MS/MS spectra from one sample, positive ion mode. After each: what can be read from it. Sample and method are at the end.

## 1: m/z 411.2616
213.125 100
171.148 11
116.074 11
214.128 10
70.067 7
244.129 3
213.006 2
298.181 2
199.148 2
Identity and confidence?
[M+H]+ of C20H34N4O5; probably CC(C)C(N)C(=O)NC(C(=O)N1CCCC1C(=O)N1CCCC1C(=O)O)C(C)C or a near isomer. Confidence 0.77. It comes off at 115 s.
Peaks: 70.067 C4H8N+; 171.148 C9H19N2O+
Candidates for C20H34N4O5 [M+H]+, with the chance of each: CC(C)C(N)C(=O)NC(C(=O)N1CCCC1C(=O)N1CCCC1C(=O)O)C(C)C (0.77); not listed (0.23)

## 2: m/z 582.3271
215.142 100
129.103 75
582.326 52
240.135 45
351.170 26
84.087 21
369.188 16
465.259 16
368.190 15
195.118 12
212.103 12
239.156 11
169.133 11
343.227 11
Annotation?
Likely formula C26H43N7O8 ([M+H]+, ion C26H44N7O8+). A better scan would help confirm this. Confidence 0.87. It comes off at 105 s.
Peaks: 129.103 C6H13N2O+; 169.133 C9H17N2O+; 212.103 C9H14N3O3+; 215.142 C15H19O+; 239.156 C16H19N2+; 240.135 C11H18N3O3+; 351.170 C16H23N4O5+; 582.326 C26H44N7O8+ precursor
Candidates for C26H43N7O8 [M+H]+, with the chance of each: CC(C)C(NC(=O)C1CCCN1C(=O)C(CCCCN)NC(=O)C(CCC(N)=O)NC(=O)C1CCC(=O)N1)C(=O)O (in silico) (0.14); not listed (0.86)

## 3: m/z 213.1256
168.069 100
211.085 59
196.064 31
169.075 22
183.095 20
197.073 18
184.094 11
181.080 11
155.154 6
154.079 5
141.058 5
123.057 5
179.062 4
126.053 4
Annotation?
Best ion formula, uncertain: C10H17N2O3+. Possibly formed in the source. Much of the strong signal is not assigned to this ion. It comes off at 118 s.

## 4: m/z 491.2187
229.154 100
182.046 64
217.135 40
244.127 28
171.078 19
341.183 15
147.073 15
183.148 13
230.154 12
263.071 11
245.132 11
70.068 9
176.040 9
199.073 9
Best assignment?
Best ion formula, uncertain: C20H35N4O8S+. Confidence 0.64. It comes off at 116 s.
Peaks: 182.046 C8H8NO4+; 183.148 C10H19N2O+; 229.154 C11H21N2O3+; 230.154 C15H20NO+; 244.127 C10H18N3O4+

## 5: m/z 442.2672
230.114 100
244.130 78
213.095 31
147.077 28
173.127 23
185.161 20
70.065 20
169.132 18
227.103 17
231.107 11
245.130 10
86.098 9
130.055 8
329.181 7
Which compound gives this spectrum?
Best ion formula, uncertain: C20H36N5O6+. A better scan would help confirm this. Confidence 0.80. It comes off at 109 s.
Peaks: 70.065 C4H8N+; 86.098 C5H12N+; 147.077 C5H11N2O3+; 227.103 C10H15N2O4+; 230.114 C9H16N3O4+; 231.107 C8H15N4O4+; 244.130 C10H18N3O4+; 329.181 C14H25N4O5+
Candidates for C20H35N5O6 [M+H]+, with the chance of each: CCC(C)C(N)C(=O)NC(C(=O)N1CCCC1C(=O)NC(CC(N)=O)C(=O)O)C(C)C (in silico) (0.07); CC(C)CC(N)C(=O)NC(C(=O)N1CCCC1C(=O)NC(CC(N)=O)C(=O)O)C(C)C (in silico) (0.03); not listed (0.90)

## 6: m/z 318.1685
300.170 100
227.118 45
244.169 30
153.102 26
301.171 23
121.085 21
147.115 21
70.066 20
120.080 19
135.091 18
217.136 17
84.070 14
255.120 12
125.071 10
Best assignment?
Best ion formula, uncertain: C18H24NO4+. A better scan would help confirm this. Much of the strong signal is not assigned to this ion. It comes off at 119 s.

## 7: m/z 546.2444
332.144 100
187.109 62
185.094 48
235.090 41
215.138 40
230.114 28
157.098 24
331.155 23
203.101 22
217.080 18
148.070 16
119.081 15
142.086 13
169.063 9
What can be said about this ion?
Likely formula C22H35N5O11 ([M+H]+, ion C22H36N5O11+). A better scan would help confirm this. Confidence 0.90. It comes off at 103 s.
Peaks: 119.081 C4H11N2O2+; 142.086 C7H12NO2+; 148.070 C4H10N3O3+; 157.098 C7H13N2O2+; 187.109 C8H15N2O3+; 215.138 C10H19N2O3+; 230.114 C9H16N3O4+; 235.090 C8H15N2O6+; 331.155 C19H23O5+
Candidates for C22H35N5O11 [M+H]+, with the chance of each: CC(C)C(NC(=O)C(N)CC(=O)O)C(=O)N1CCCC1C(=O)NC(CO)C(=O)NC(CCC(=O)O)C(=O)O (in silico) (0.17); not listed (0.83)

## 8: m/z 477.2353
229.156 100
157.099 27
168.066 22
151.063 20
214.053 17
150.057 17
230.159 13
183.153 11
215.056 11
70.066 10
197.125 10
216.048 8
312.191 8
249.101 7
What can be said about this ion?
Likely formula C20H36N4O7S ([M+H]+, ion C20H37N4O7S+). A better scan would help confirm this. Confidence 0.77. It comes off at 118 s.
Peaks: 70.066 C4H8N+; 168.066 C8H10NO3+; 197.125 C5H17N4O4+; 214.053 C9H12NO3S+; 229.156 C11H21N2O3+; 312.191 C15H26N3O4+

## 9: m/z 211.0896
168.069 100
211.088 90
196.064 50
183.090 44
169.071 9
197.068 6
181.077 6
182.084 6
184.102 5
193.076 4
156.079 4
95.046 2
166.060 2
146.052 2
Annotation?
Likely Pyocyanin, C[n+]1c2ccccc2nc2c([O-])cccc21 (C13H10N2O, [M+H]+). Confidence 0.89. It comes off at 105 s.
Peaks: 181.077 C12H9N2+ (CH2O lost); 183.090 C12H11N2+ (CO lost); 211.088 C13H11N2O+ precursor
Candidates for C13H10N2O [M+H]+, with the chance of each: Pyocyanin, C[n+]1c2ccccc2nc2c([O-])cccc21 (0.89); not listed (0.11)

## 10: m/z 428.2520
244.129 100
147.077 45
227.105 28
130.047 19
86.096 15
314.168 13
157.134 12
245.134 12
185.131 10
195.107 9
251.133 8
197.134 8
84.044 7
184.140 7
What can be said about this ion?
Likely formula C19H33N5O6 ([M+H]+, ion C19H34N5O6+). A better scan would help confirm this. Confidence 0.88. It comes off at 109 s.
Peaks: 84.044 C4H6NO+; 86.096 C5H12N+; 147.077 C5H11N2O3+; 157.134 C8H17N2O+; 185.131 C14H17+; 195.107 C5H15N4O4+; 197.134 C15H17+; 244.129 C10H18N3O4+; 251.133 C8H19N4O5+; 314.168 C14H24N3O5+
Candidates for C19H33N5O6 [M+H]+, with the chance of each: CCC(C)C(NC(=O)C(C)N)C(=O)N1CCCC1C(=O)NC(CCC(N)=O)C(=O)O (in silico) (0.11); CC(C)CC(NC(=O)C(C)N)C(=O)N1CCCC1C(=O)NC(CCC(N)=O)C(=O)O (in silico) (0.07); not listed (0.82)

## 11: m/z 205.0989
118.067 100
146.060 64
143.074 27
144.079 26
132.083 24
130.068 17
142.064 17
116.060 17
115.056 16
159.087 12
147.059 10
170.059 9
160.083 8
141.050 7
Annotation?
Likely Tryptophan, NC(Cc1c[nH]c2ccccc12)C(=O)O (C11H12N2O2, [M+H]+). Much of the strong signal is not assigned to this ion. It comes off at 99 s.

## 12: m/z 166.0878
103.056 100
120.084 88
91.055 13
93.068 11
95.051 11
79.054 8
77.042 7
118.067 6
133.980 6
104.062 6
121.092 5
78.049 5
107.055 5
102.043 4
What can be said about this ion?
Best ion formula, uncertain: C9H12NO2+. It comes off at 38 s.

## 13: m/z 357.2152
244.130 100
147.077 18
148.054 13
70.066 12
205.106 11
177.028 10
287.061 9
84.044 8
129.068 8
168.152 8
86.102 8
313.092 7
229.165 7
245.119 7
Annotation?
Likely formula C16H28N4O5 ([M+H]+, ion C16H29N4O5+). A better scan would help confirm this. Confidence 0.86. It comes off at 76 s.
Peaks: 70.066 C4H8N+; 84.044 C4H6NO+; 129.068 C5H9N2O2+; 147.077 C5H11N2O3+; 177.028 C8H5N2O3+; 205.106 C9H17O5+; 229.165 C10H21N4O2+; 244.130 C10H18N3O4+
Candidates for C16H28N4O5 [M+H]+, with the chance of each: Ile-Pro-Gln, CCC(C)C(N)C(=O)N1CCCC1C(=O)NC(CCC(N)=O)C(=O)O (0.10); Leu-Pro-Gln, CC(C)CC(N)C(=O)N1CCCC1C(=O)NC(CCC(N)=O)C(=O)O (0.07); not listed (0.83)

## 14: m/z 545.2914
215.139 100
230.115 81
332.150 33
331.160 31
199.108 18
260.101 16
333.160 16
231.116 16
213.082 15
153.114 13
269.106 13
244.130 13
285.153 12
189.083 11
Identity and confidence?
Likely formula C23H40N6O9 ([M+H]+, ion C23H41N6O9+). A better scan would help confirm this. Confidence 0.91. It comes off at 112 s.
Peaks: 153.114 C7H13N4+; 199.108 C9H15N2O3+; 213.082 C4H13N4O6+; 215.139 C10H19N2O3+; 244.130 C10H18N3O4+; 333.160 C9H25N4O9+
Candidates for C23H40N6O9 [M+H]+, with the chance of each: CC(C)C(NC(=O)C1CCCN1C(=O)C(NC(=O)C(CCC(N)=O)NC(=O)C(N)C(C)O)C(C)O)C(=O)O (in silico) (0.19); not listed (0.81)

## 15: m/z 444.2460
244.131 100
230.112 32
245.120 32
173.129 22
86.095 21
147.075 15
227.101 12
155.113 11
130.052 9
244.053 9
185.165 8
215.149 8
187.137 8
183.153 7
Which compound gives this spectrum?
Likely formula C19H33N5O7 ([M+H]+, ion C19H34N5O7+). A better scan would help confirm this. Confidence 0.87. It comes off at 116 s.
Peaks: 86.095 C5H12N+; 147.075 C5H11N2O3+; 173.129 C8H17N2O2+; 185.165 C10H21N2O+; 215.149 C9H19N4O2+
Candidates for C19H33N5O7 [M+H]+, with the chance of each: CC(C)C(NC(=O)C(N)C(C)O)C(=O)N1CCCC1C(=O)NC(CCC(N)=O)C(=O)O (in silico) (0.06); CCC(C)C(NC(=O)C(N)CO)C(=O)N1CCCC1C(=O)NC(CCC(N)=O)C(=O)O (in silico) (0.04); not listed (0.90)

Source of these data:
Sample origin: Pseudomonas aeruginosa
Acquired on: microTOF LC
Preparation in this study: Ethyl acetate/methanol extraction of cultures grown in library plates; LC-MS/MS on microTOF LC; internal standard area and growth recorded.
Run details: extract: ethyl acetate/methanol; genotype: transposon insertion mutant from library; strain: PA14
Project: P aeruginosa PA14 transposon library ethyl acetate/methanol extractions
